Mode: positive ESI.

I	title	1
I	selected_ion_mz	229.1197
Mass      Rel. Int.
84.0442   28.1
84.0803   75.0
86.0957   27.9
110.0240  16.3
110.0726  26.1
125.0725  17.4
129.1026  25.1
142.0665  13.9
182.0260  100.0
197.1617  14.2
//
Ion formula probably C10H17N2O4+. This scan alone may not settle the call. tR 1.2 min.

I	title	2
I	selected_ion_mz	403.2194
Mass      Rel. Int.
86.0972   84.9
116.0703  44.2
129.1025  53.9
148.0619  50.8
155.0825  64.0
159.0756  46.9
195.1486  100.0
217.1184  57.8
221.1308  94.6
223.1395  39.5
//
Ion formula probably C17H31N4O7+. This scan alone may not settle the call. tR 1.4 min.

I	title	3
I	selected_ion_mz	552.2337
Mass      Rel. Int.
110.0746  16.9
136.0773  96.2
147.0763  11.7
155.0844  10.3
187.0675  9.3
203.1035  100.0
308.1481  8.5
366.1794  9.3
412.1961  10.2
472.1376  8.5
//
Ion formula probably C24H34N5O10+. This scan alone may not settle the call. tR 2.1 min.

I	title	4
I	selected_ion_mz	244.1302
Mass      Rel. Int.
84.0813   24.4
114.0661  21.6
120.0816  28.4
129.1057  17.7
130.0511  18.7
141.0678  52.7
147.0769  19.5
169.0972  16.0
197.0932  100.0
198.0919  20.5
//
Ion formula probably C10H18N3O4+. This scan alone may not settle the call. Confidence 0.72. tR 2.2 min.
Peaks: 84.0813 C5H10N+; 114.0661 C4H8N3O+; 120.0816 C8H10N+; 147.0769 C5H11N2O3+ (C5H7NO lost); 169.0972 C8H13N2O2+ (C2H5NO2 lost); 197.0932 C9H13N2O3+ (CH5NO lost)

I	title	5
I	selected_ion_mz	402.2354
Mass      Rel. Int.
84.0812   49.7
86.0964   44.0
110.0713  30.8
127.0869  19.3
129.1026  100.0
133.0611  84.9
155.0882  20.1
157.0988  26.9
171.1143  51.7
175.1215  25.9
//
C17H32N5O6+; most likely C17H31N5O6 as [M+H]+. No structure assigned. This scan alone may not settle the call. Confidence 0.71. tR 2.2 min.
Peaks: 84.0812 C5H10N+; 86.0964 C5H12N+; 110.0713 C5H8N3+; 127.0869 C6H11N2O+; 129.1026 C6H13N2O+; 133.0611 C4H9N2O3+

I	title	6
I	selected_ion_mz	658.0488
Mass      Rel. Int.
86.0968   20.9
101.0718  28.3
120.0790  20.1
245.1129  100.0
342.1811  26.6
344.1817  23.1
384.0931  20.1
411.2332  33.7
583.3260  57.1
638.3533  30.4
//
Small ions: 101.0718 C4H9N2O+, 86.0968 C5H12N+. Possible markers: 86.0968 (leucine or isoleucine immonium). tR 3.5 min.

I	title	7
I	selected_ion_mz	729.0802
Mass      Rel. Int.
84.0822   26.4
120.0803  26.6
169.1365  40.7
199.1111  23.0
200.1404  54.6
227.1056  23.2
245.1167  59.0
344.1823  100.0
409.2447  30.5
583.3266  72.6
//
Small ions: 120.0803 C8H10N+. Possible markers: 120.0803 (phenylalanine immonium). tR 3.5 min.

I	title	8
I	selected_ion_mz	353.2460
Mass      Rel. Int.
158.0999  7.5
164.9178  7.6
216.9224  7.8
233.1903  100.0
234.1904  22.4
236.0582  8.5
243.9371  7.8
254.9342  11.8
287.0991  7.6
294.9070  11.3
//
Ion formula probably C24H33O2+. This scan alone may not settle the call. Confidence 0.75. tR 3.9 min.
Structure candidates for C24H32O2 [M+H]+, most likely first: Quinbolone, CC12C=CC(=O)C=C1CCC1C2CCC2(C)C(OC3=CCCC3)CCC12 0.16; other 0.84
Peaks: 233.1903 C16H25O+

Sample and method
Instrument: maXis
Study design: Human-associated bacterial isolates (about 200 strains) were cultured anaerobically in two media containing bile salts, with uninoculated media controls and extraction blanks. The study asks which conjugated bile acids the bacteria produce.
Sample: method: polar C18 reverse phase, positive ESI, maXis Q-ToF; strain: Propionibacterium acnes HL046PA2; medium: reinforced clostridial medium with bile salts; time: 72 h anaerobic incubation; run type: medium control; extract: methanol
Project: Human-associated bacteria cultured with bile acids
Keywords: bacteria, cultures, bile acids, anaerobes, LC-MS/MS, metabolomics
